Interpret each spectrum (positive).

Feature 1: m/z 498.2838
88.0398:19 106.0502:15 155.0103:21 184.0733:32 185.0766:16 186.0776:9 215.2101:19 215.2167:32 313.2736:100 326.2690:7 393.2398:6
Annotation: A weak lead: LPS 16:0, C22H44NO9P, [M+H]+. Confidence 0.51. RT 1137 s.
Peak formulas, by exact mass: m/z 88.0398 C3H6NO2+; m/z 106.0502 C3H8NO3+; m/z 155.0103 C3H8O5P+; m/z 184.0733 C5H15NO4P+; m/z 313.2736 C19H37O3+; m/z 326.2690 C19H36NO3+; m/z 393.2398 C19H38O6P+

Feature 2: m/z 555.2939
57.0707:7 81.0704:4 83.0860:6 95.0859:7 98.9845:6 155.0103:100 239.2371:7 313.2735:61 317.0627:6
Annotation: Likely the lipid LPI 16:0 (C25H49O12P, [M+H-H2O]+). Confidence 0.83. RT 1143 s.
Peak formulas, by exact mass: m/z 57.0707 C4H9+; m/z 81.0704 C6H9+; m/z 83.0860 C6H11+; m/z 95.0859 C7H11+; m/z 98.9845 H4O4P+; m/z 155.0103 C3H8O5P+; m/z 239.2371 C16H31O+; m/z 313.2735 C19H37O3+; m/z 317.0627 C9H18O10P+

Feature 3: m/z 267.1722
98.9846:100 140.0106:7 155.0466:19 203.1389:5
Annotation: Tentatively Tributyl phosphate, CCCCOP(=O)(OCCCC)OCCCC or a related isomer (C12H27O4P, [M+H]+). Likely class: Organic phosphoric acids and derivatives. Confidence 0.67. RT 1131 s.
Ranked candidates for C12H27O4P [M+H]+: Tributyl phosphate, CCCCOP(=O)(OCCCC)OCCCC, p=0.29; Triisobutyl phosphate, CC(C)COP(=O)(OCC(C)C)OCC(C)C, p=0.09; something else, p=0.62
Peak formulas, by exact mass: m/z 98.9846 H4O4P+; m/z 155.0466 C4H12O4P+

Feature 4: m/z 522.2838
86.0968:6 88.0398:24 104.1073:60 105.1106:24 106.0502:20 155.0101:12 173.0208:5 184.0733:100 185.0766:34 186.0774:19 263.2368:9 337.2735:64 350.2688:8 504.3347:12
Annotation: A weak lead: LPS 18:2, C24H44NO9P, [M+H]+. Confidence 0.51. RT 1136 s.
Peak formulas, by exact mass: m/z 86.0968 C5H12N+; m/z 88.0398 C3H6NO2+; m/z 104.1073 C5H14NO+; m/z 106.0502 C3H8NO3+; m/z 155.0101 C3H8O5P+; m/z 173.0208 C3H10O6P+; m/z 184.0733 C5H15NO4P+; m/z 263.2368 C18H31O+; m/z 337.2735 C21H37O3+; m/z 350.2688 C21H36NO3+

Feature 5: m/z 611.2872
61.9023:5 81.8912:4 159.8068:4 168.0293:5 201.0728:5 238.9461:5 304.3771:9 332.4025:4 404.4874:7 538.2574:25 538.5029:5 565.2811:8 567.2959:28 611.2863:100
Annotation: Best ion formula, uncertain: C35H39N4O6+. RT 1135 s.

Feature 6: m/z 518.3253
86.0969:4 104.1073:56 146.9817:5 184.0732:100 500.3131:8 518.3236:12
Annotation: C26H49NO7P+; most likely C26H48NO7P as [M+H]+. No structure assigned. Likely class: Glycerophospholipids. Confidence 0.90. RT 1142 s.
Peak formulas, by exact mass: m/z 86.0969 C5H12N+; m/z 104.1073 C5H14NO+; m/z 184.0732 C5H15NO4P+; m/z 500.3131 C26H47NO6P+; m/z 518.3236 precursor

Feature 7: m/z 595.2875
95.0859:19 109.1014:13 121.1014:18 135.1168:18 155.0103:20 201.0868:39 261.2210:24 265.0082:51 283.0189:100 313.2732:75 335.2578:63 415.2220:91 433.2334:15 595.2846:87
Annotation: A weak lead: LPI 16:0, C25H49O12P, [M+Na]+. This ion alone may not settle the call. Confidence 0.54. RT 1137 s.
Peak formulas, by exact mass: m/z 95.0859 C7H11+; m/z 109.1014 C8H13+; m/z 121.1014 C9H13+; m/z 135.1168 C10H15+; m/z 261.2210 C18H29O+; m/z 265.0082 C6H11NaO8P+; m/z 283.0189 C6H13NaO9P+; m/z 313.2732 C19H37O3+; m/z 415.2220 C19H37NaO6P+; m/z 433.2334 C19H39NaO7P+; m/z 595.2846 precursor

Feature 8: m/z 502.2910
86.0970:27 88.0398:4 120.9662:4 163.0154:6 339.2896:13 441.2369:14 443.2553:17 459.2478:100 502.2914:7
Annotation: C23H46NNaO7P+; most likely C23H46NO7P as [M+Na]+. No structure assigned. Likely class: Glycerophospholipids. Confidence 0.97. RT 1125 s.
Peak formulas, by exact mass: m/z 86.0970 C5H12N+; m/z 88.0398 C3H6NO2+; m/z 339.2896 C21H39O3+; m/z 441.2369 C21H39NaO6P+; m/z 459.2478 C21H41NaO7P+; m/z 502.2914 precursor

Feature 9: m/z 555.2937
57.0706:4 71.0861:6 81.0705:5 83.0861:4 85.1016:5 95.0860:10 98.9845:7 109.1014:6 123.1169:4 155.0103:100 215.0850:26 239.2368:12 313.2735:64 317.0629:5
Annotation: Likely the lipid LPI 16:0 (C25H49O12P, [M+H-H2O]+). Confidence 0.82. RT 1124 s.
Peak formulas, by exact mass: m/z 57.0706 C4H9+; m/z 71.0861 C5H11+; m/z 81.0705 C6H9+; m/z 83.0861 C6H11+; m/z 85.1016 C6H13+; m/z 95.0860 C7H11+; m/z 98.9845 H4O4P+; m/z 109.1014 C8H13+; m/z 123.1169 C9H15+; m/z 155.0103 C3H8O5P+; m/z 215.0850 C17H11+; m/z 239.2368 C16H31O+; m/z 313.2735 C19H37O3+; m/z 317.0629 C9H18O10P+

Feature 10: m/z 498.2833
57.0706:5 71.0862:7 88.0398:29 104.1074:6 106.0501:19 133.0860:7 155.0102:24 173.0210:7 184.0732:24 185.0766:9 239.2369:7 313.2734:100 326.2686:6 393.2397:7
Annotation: A weak lead: LPS 16:0, C22H44NO9P, [M+H]+. Confidence 0.52. RT 1128 s.
Peak formulas, by exact mass: m/z 57.0706 C4H9+; m/z 71.0862 C5H11+; m/z 88.0398 C3H6NO2+; m/z 104.1074 C5H14NO+; m/z 106.0501 C3H8NO3+; m/z 133.0860 C6H13O3+; m/z 155.0102 C3H8O5P+; m/z 173.0210 C3H10O6P+; m/z 184.0732 C5H15NO4P+; m/z 239.2369 C16H31O+; m/z 313.2734 C19H37O3+; m/z 326.2686 C19H36NO3+; m/z 393.2397 C19H38O6P+

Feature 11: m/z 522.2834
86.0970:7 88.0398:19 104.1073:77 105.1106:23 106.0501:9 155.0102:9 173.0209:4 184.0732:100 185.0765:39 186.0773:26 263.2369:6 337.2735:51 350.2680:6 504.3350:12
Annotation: A weak lead: LPS 18:2, C24H44NO9P, [M+H]+. Confidence 0.52. RT 1127 s.
Peak formulas, by exact mass: m/z 86.0970 C5H12N+; m/z 88.0398 C3H6NO2+; m/z 104.1073 C5H14NO+; m/z 106.0501 C3H8NO3+; m/z 155.0102 C3H8O5P+; m/z 173.0209 C3H10O6P+; m/z 184.0732 C5H15NO4P+; m/z 263.2369 C18H31O+; m/z 337.2735 C21H37O3+; m/z 350.2680 C21H36NO3+

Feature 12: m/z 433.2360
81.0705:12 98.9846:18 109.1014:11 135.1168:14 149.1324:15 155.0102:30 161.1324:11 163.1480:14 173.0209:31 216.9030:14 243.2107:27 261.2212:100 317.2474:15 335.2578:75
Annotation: Ion formula C21H38O7P+; adduct and structure open. Likely class: Glycerophospholipids. This scan alone may not settle the call. Confidence 0.93. RT 1140 s.
Peak formulas, by exact mass: m/z 81.0705 C6H9+; m/z 98.9846 H4O4P+; m/z 109.1014 C8H13+; m/z 135.1168 C10H15+; m/z 149.1324 C11H17+; m/z 155.0102 C3H8O5P+; m/z 161.1324 C12H17+; m/z 163.1480 C12H19+; m/z 173.0209 C3H10O6P+; m/z 243.2107 C18H27+; m/z 261.2212 C18H29O+; m/z 335.2578 C21H35O3+

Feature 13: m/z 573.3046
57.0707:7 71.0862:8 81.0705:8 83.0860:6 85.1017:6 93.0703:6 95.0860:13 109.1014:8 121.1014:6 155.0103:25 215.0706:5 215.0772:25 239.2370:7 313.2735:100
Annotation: Likely the lipid LPI 16:0 (C25H49O12P, [M+H]+). Confidence 0.75. RT 1144 s.
Peak formulas, by exact mass: m/z 57.0707 C4H9+; m/z 71.0862 C5H11+; m/z 81.0705 C6H9+; m/z 83.0860 C6H11+; m/z 85.1017 C6H13+; m/z 93.0703 C7H9+; m/z 95.0860 C7H11+; m/z 109.1014 C8H13+; m/z 121.1014 C9H13+; m/z 155.0103 C3H8O5P+; m/z 215.0706 C13H11O3+; m/z 215.0772 C6H15O8+; m/z 239.2370 C16H31O+; m/z 313.2735 C19H37O3+

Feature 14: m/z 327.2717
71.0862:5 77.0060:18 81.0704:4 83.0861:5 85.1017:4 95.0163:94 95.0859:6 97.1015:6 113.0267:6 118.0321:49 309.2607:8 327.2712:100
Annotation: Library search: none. Formula: undetermined. Low-mass fragments fit 97.1015 C7H13+, 95.0859 C7H11+, 83.0861 C6H11+, 71.0862 C5H11+. RT 1130 s.

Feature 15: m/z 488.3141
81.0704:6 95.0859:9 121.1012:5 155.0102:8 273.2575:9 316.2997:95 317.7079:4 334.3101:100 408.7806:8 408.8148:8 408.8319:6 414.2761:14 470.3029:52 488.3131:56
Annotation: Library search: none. Ranked ion formulas (unconfirmed): C25H47NO6P+ (score 0.81, explains 70%); C27H42N3O5+ (score 0.09, explains 63%). Top candidate: [M+H]+ of C25H46NO6P. Under C25H47NO6P+: fragment formulas: 470.3029 C25H45NO5P+, 414.2761 C22H41NO4P+, 334.3101 C22H40NO+, 316.2997 C22H38N+, 273.2575 C20H33+, 155.0102 C3H8O5P+, 121.1012 C9H13+, 95.0859 C7H11+, 81.0704 C6H9+. Precursor loses H2O to 470.3029. RT 1133 s.

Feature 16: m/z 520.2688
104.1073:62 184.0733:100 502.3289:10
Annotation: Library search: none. Ranked ion formulas (unconfirmed): C31H38NO6+ (score 0.40, explains 83%); C24H43NO9P+ (score 0.18, explains 88%). Low-mass fragments fit 104.1073 C5H14NO+. Often a marker: 104.1073 (choline); isomers are possible. RT 1128 s.

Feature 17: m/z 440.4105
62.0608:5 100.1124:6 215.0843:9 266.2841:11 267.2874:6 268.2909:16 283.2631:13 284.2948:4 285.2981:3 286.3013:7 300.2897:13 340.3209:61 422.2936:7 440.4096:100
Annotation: Best ion formula, uncertain: C27H54NO3+. Confidence 0.86. RT 1144 s.
Peak formulas, by exact mass: m/z 62.0608 C2H8NO+; m/z 100.1124 C6H14N+; m/z 266.2841 C18H36N+; m/z 283.2631 C18H35O2+; m/z 284.2948 C18H38NO+; m/z 300.2897 C18H38NO2+; m/z 340.3209 C21H42NO2+; m/z 440.4096 precursor

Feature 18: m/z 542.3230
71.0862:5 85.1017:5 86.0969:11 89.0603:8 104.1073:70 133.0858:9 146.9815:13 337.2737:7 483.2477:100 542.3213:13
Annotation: C26H50NNaO7P+; most likely C26H50NO7P as [M+Na]+. No structure assigned. Likely class: Glycerophospholipids. Confidence 0.93. RT 1137 s.
Peak formulas, by exact mass: m/z 71.0862 C5H11+; m/z 85.1017 C6H13+; m/z 86.0969 C5H12N+; m/z 104.1073 C5H14NO+; m/z 146.9815 C2H5NaO4P+; m/z 337.2737 C21H37O3+; m/z 483.2477 C23H41NaO7P+; m/z 542.3213 precursor

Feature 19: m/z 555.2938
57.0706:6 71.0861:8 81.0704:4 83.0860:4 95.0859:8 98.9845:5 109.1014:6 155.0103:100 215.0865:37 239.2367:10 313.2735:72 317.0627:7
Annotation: Likely the lipid LPI 16:0 (C25H49O12P, [M+H-H2O]+). Confidence 0.82. RT 1133 s.
Peak formulas, by exact mass: m/z 57.0706 C4H9+; m/z 71.0861 C5H11+; m/z 81.0704 C6H9+; m/z 83.0860 C6H11+; m/z 95.0859 C7H11+; m/z 98.9845 H4O4P+; m/z 109.1014 C8H13+; m/z 155.0103 C3H8O5P+; m/z 215.0865 C17H11+; m/z 239.2367 C16H31O+; m/z 313.2735 C19H37O3+; m/z 317.0627 C9H18O10P+

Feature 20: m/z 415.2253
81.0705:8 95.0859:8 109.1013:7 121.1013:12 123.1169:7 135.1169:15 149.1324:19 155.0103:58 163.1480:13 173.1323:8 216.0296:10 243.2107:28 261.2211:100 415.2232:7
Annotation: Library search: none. Ranked ion formulas (unconfirmed): C21H36O6P+ (score 0.72, explains 92%). Under C21H36O6P+: fragments: 261.2211 C18H29O+, 243.2107 C18H27+, 173.1323 C13H17+, 163.1480 C12H19+, 155.0103 C3H8O5P+, 149.1324 C11H17+, 135.1169 C10H15+, 123.1169 C9H15+, 121.1013 C9H13+, 109.1013 C8H13+, 95.0859 C7H11+, 81.0705 C6H9+. RT 1138 s.

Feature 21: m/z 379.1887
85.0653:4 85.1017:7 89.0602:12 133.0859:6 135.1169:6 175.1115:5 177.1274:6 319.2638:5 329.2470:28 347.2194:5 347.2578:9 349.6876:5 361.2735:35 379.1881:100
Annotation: Ion formula C19H32KO5+; adduct and structure open. This ion alone may not settle the call. RT 1146 s.

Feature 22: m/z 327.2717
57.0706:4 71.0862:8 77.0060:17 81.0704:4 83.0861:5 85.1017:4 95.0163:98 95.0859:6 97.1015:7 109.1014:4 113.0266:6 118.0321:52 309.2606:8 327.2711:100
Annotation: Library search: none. Formula: undetermined. Low-mass fragments fit 97.1015 C7H13+, 95.0859 C7H11+, 83.0861 C6H11+, 71.0862 C5H11+. RT 1121 s.

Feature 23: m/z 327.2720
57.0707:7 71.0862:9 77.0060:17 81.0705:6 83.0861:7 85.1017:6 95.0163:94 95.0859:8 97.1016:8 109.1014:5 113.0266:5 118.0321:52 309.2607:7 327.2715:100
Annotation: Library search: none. Formula: undetermined. Low-mass fragments fit 109.1014 C8H13+, 97.1016 C7H13+, 95.0859 C7H11+, 85.1017 C6H13+, 83.0861 C6H11+, 81.0705 C6H9+, 71.0862 C5H11+, 57.0707 C4H9+. RT 1140 s.

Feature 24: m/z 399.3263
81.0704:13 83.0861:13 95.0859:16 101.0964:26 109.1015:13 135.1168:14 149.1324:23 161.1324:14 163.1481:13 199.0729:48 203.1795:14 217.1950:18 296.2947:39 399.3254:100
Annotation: Ion formula C27H43O2+; adduct and structure open. Confidence 0.90. RT 1120 s.
Peak formulas, by exact mass: m/z 81.0704 C6H9+; m/z 83.0861 C6H11+; m/z 95.0859 C7H11+; m/z 101.0964 C6H13O+; m/z 109.1015 C8H13+; m/z 135.1168 C10H15+; m/z 149.1324 C11H17+; m/z 161.1324 C12H17+; m/z 163.1481 C12H19+; m/z 203.1795 C15H23+; m/z 217.1950 C16H25+; m/z 399.3254 precursor

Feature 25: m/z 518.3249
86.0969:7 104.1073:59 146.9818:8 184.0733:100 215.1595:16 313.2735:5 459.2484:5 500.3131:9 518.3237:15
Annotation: C26H49NO7P+; most likely C26H48NO7P as [M+H]+. No structure assigned. Likely class: Glycerophospholipids. Confidence 0.88. RT 1133 s.
Peak formulas, by exact mass: m/z 86.0969 C5H12N+; m/z 104.1073 C5H14NO+; m/z 184.0733 C5H15NO4P+; m/z 313.2735 C19H37O3+; m/z 500.3131 C26H47NO6P+; m/z 518.3237 precursor

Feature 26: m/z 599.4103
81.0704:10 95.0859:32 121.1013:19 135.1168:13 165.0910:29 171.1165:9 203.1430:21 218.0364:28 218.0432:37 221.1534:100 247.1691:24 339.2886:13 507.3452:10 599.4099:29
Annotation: Best ion formula, uncertain: C40H55O4+. This scan alone may not settle the call. Confidence 0.78. RT 1131 s.
Peak formulas, by exact mass: m/z 81.0704 C6H9+; m/z 95.0859 C7H11+; m/z 121.1013 C9H13+; m/z 135.1168 C10H15+; m/z 165.0910 C10H13O2+; m/z 171.1165 C13H15+; m/z 203.1430 C14H19O+; m/z 221.1534 C14H21O2+; m/z 247.1691 C16H23O2+; m/z 339.2886 C21H39O3+; m/z 507.3452 C33H47O4+; m/z 599.4099 precursor

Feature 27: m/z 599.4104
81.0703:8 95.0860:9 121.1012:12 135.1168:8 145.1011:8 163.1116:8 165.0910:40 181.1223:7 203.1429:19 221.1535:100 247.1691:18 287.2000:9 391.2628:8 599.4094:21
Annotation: Best ion formula, uncertain: C40H55O4+. Confidence 0.81. RT 1122 s.
Peak formulas, by exact mass: m/z 81.0703 C6H9+; m/z 95.0860 C7H11+; m/z 121.1012 C9H13+; m/z 135.1168 C10H15+; m/z 145.1011 C11H13+; m/z 163.1116 C11H15O+; m/z 165.0910 C10H13O2+; m/z 181.1223 C11H17O2+; m/z 203.1429 C14H19O+; m/z 221.1535 C14H21O2+; m/z 247.1691 C16H23O2+; m/z 287.2000 C19H27O2+; m/z 391.2628 C27H35O2+; m/z 599.4094 precursor

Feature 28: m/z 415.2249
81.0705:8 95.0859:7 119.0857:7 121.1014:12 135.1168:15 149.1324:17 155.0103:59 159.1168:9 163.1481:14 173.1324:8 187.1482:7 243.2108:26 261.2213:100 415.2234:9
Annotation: A weak lead: LPA 18:3, C21H37O7P, [M+H-H2O]+. This ion alone may not settle the call. Confidence 0.51. RT 1129 s.
Peak formulas, by exact mass: m/z 81.0705 C6H9+; m/z 95.0859 C7H11+; m/z 119.0857 C9H11+; m/z 121.1014 C9H13+; m/z 135.1168 C10H15+; m/z 149.1324 C11H17+; m/z 155.0103 C3H8O5P+; m/z 159.1168 C12H15+; m/z 163.1481 C12H19+; m/z 173.1324 C13H17+; m/z 187.1482 C14H19+; m/z 243.2108 C18H27+; m/z 261.2213 C18H29O+; m/z 415.2234 precursor

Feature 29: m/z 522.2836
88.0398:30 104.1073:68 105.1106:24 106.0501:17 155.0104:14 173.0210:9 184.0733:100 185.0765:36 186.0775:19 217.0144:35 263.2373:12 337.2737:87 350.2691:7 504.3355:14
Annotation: A weak lead: LPS 18:2, C24H44NO9P, [M+H]+. Confidence 0.51. RT 1146 s.
Peak formulas, by exact mass: m/z 88.0398 C3H6NO2+; m/z 104.1073 C5H14NO+; m/z 106.0501 C3H8NO3+; m/z 155.0104 C3H8O5P+; m/z 173.0210 C3H10O6P+; m/z 184.0733 C5H15NO4P+; m/z 263.2373 C18H31O+; m/z 337.2737 C21H37O3+; m/z 350.2691 C21H36NO3+

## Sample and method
Organism or sample type: Euploea core
MS platform: Q Exactive
Study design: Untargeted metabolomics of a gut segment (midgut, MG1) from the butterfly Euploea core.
Study: Euploeacore ECMG1gutsegment untargeted mzxml
Keywords: euploea core
MassIVE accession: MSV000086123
